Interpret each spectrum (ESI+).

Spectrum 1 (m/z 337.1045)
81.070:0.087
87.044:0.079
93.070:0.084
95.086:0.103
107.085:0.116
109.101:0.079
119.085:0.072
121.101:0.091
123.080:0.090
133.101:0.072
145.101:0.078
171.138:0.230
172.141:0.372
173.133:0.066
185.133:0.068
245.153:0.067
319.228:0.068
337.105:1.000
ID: Ion formula probably C18H18NaO5+. A better scan would help confirm this. Confidence 0.72. It comes off at 598 s.

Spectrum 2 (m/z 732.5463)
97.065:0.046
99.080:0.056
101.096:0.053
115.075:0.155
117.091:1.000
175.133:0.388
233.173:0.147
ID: [M+NH4]+ of C36H74O13, probably PPG (12), CC(O)COC(C)COC(C)COC(C)COC(C)COC(C)COC(C)COC(C)COC(C)COC(C)COC(C)COC(C)CO. Likely class: Organooxygen compounds. Confidence 0.89. It comes off at 593 s.
Ranked candidates for C36H74O13 [M+NH4]+: PPG (12), CC(O)COC(C)COC(C)COC(C)COC(C)COC(C)COC(C)COC(C)COC(C)COC(C)COC(C)COC(C)CO, p=89%; other, p=11%

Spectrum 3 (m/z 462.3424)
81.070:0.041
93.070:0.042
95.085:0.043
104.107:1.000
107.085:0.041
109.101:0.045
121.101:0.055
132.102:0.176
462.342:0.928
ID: Fragments: 132.102 C6H14NO2+, 121.101 C9H13+, 109.101 C8H13+, 104.107 C5H14NO+, 95.085 C7H11+, 93.070 C7H9+. [M+H]+ of C24H47NO7; a weak lead is LDGCC 14:0, CCCCCCCCCCCCCC(=O)OCC(O)COC(OCC[N+](C)(C)C)C(=O)[O-] or something close to it. Confidence 0.64. It comes off at 595 s.
Ranked candidates for C24H47NO7 [M+H]+: LDGCC 14:0, CCCCCCCCCCCCCC(=O)OCC(O)COC(OCC[N+](C)(C)C)C(=O)[O-], p=43%; other, p=57%

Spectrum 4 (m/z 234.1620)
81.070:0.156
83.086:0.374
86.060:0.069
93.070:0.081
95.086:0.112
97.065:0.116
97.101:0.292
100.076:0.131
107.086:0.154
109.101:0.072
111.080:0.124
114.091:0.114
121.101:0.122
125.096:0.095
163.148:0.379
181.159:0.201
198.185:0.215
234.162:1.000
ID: Fragment formulas: 198.185 C12H24NO+, 97.101 C7H13+, 83.086 C6H11+, 81.070 C6H9+. Ion formula probably C12H25ClNO+. Confidence 0.79. It comes off at 591 s.

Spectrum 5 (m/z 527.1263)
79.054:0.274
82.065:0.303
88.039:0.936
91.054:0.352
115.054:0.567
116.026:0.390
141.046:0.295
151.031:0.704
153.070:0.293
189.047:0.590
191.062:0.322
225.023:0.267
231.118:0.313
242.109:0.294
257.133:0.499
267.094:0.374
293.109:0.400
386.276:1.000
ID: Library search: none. Formula: undetermined. Small ions: 115.054 C9H7+, 91.054 C7H7+, 88.039 C3H6NO2+. Commonly read as 91.054 (benzyl or tropylium), though other structures fit. It comes off at 597 s.

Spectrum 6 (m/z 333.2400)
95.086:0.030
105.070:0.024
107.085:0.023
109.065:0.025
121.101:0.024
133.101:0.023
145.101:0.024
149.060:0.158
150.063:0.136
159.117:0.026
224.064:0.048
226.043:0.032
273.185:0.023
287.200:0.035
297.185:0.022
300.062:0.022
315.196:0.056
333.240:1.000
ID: The ion is C19H34NaO3+. This ion alone may not settle the call. It comes off at 596 s.

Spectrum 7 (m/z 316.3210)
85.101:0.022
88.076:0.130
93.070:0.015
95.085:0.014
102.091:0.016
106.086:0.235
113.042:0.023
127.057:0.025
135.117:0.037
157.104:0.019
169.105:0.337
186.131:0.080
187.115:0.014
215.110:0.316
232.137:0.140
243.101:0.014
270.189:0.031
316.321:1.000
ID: Ion formula probably C19H42NO2+. A better scan would help confirm this. It comes off at 595 s.

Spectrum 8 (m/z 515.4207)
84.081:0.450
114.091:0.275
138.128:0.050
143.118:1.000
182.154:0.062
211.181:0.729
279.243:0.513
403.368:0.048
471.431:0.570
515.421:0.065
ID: Likely formula C32H54N2O3 ([M+H]+, ion C32H55N2O3+). Likely class: Prenol lipids. Confidence 0.87. It comes off at 593 s.

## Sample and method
Source given for the study: environmental samples
Instrument: Q Exactive
Study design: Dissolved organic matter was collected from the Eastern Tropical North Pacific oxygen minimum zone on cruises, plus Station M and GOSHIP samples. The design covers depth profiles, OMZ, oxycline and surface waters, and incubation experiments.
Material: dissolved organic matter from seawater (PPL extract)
Extract: solid phase extraction (PPL), methanol
Method: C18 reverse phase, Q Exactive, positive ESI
Title: Lab ETNP 2017 and 2018
Repository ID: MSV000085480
